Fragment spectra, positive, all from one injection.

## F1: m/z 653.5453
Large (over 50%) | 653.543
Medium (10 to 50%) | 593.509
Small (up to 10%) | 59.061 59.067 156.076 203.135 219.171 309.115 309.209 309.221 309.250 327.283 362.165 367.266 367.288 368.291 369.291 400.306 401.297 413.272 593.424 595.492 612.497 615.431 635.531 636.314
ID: Fragments with one fitting formula: 156.076 C6H10N3O2+, 59.061 C2H7N2+. No confident formula. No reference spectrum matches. RT 3.1 min.

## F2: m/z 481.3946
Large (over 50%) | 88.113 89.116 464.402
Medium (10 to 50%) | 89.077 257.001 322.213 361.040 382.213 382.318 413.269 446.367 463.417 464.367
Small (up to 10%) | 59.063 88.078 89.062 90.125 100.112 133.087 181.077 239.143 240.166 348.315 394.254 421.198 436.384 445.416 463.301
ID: Mass differences fit NH3 to 464.367. Fragments with one fitting formula: 133.087 C6H13O3+, 100.112 C6H14N+, 88.113 C5H14N+. No confident formula. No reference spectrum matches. RT 3.5 min.

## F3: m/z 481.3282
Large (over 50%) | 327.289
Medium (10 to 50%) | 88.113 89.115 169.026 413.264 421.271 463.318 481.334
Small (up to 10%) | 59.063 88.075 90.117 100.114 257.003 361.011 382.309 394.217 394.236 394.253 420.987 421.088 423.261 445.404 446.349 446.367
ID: Mass differences fit H2O to 463.318, C5H8 to 413.264. Tentative formulas, best first: C26H45N2O6+ (56% of fragment height). The first would be C26H44N2O6 as [M+H]+. Assuming C26H45N2O6+: peaks explained: 463.318 C26H43N2O5+, 421.271 C23H37N2O5+, 413.264 C21H37N2O6+, 327.289 C20H39O3+, 88.113 C5H14N+. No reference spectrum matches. RT 3.7 min.

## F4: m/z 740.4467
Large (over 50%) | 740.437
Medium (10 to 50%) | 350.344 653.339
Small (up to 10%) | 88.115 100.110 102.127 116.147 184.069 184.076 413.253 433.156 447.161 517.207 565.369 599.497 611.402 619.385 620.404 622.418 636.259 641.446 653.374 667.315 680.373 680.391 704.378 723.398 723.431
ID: Mass differences fit C5H7NO3 to 611.402. Fragments with one fitting formula: 102.127 C6H16N+. No confident formula. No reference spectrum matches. RT 4.5 min.

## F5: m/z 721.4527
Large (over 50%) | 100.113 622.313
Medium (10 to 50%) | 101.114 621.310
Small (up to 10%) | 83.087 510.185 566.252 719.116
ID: Fragments with one fitting formula: 100.113 C6H14N+, 83.087 C6H11+. No confident formula. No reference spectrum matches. RT 4.7 min.

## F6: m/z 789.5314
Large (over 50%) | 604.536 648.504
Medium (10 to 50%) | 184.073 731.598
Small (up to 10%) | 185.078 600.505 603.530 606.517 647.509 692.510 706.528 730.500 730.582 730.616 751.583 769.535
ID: Ion formula probably C45H75NO8P+. What was isolated is the M+1 isotope of that ion. RT 5.9 min.

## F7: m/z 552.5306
Large (over 50%) | 264.268 [C18H34N+] 534.524 [C35H68NO2+ (H2O lost)]
Medium (10 to 50%) | 552.536 [C35H70NO3+ precursor]
Small (up to 10%) | 252.267 282.281 [C18H36NO+] 504.514 516.512 [C35H66NO+ (2 H2O lost)]
ID: Likely the lipid Cer 35:1;O2 (C35H69NO3, [M+H]+). (p = 0.75). RT 7.0 min.

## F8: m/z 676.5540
Large (over 50%) | 676.551 [C41H74NO6+ precursor]
Medium (10 to 50%) | 379.283 [C23H39O4+] 381.298 [C23H41O4+] 616.180 659.524 [C41H71O6+ (NH3 lost)]
Small (up to 10%) | 100.114 121.105 149.128 184.074 [C9H12O4+•] 243.209 261.219 269.208 303.234 [C20H31O2+] 317.260 337.270 339.292 377.254 377.272 389.297 487.370 489.383 543.442 [C35H59O4+] 577.572 599.506 [C39H67O4+ (C2H7NO2 lost)] 641.533 658.669 659.632 674.375
ID: The ion is C41H74NO6+. (p = 0.97). RT 7.7 min.

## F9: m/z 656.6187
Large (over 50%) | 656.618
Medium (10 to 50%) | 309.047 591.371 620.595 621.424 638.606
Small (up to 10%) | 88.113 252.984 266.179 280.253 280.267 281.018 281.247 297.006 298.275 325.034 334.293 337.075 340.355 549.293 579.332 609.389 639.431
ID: Ion formula probably C40H82NO5+. RT 7.9 min.

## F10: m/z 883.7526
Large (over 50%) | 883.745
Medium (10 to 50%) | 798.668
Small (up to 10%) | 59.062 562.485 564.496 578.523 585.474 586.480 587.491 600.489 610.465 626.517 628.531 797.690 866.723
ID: Ion formula probably C55H99N2O6+. This ion alone may not settle the call. RT 9.8 min.

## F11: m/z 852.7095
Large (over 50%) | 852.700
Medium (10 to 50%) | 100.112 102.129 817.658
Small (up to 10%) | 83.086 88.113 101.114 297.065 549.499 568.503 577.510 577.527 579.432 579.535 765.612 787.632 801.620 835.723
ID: Fragments with one fitting formula: 102.129 C6H16N+, 100.112 C6H14N+, 88.113 C5H14N+. No confident formula. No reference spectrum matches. RT 10.0 min.

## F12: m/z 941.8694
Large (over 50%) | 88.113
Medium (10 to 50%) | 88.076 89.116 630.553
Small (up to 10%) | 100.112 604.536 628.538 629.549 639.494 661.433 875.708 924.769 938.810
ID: Fragments with one fitting formula: 88.113 C5H14N+, 88.076 C4H10NO+. No confident formula. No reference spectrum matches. RT 10.0 min.

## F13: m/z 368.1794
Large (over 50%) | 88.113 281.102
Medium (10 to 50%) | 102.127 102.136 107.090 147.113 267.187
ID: Fragments with one fitting formula: 102.127 C6H16N+, 88.113 C5H14N+. No confident formula. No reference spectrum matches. RT 10.5 min.

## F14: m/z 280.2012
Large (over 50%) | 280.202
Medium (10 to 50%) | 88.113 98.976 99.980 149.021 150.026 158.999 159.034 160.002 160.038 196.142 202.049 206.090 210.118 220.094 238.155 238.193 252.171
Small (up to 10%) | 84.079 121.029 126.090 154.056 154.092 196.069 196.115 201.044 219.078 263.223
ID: Mass differences fit C2H4 to 252.171, C3H6 to 238.155. Fragments with one fitting formula: 88.113 C5H14N+. No confident formula. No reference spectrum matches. RT 10.7 min.

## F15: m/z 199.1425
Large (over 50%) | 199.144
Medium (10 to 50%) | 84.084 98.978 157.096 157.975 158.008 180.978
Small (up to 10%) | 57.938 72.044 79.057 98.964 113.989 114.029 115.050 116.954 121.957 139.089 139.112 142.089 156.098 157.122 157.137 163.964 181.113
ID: Mass differences fit C3H6 to 157.096. Fragments with one fitting formula: 115.050 C4H7N2O2+, 72.044 C3H6NO+. No confident formula. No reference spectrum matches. RT 11.3 min.

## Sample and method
Source: Homo sapiens
Clinical group: healthy control
Material: plasma
Method: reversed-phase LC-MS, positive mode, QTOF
Treatment: peak exercise
Data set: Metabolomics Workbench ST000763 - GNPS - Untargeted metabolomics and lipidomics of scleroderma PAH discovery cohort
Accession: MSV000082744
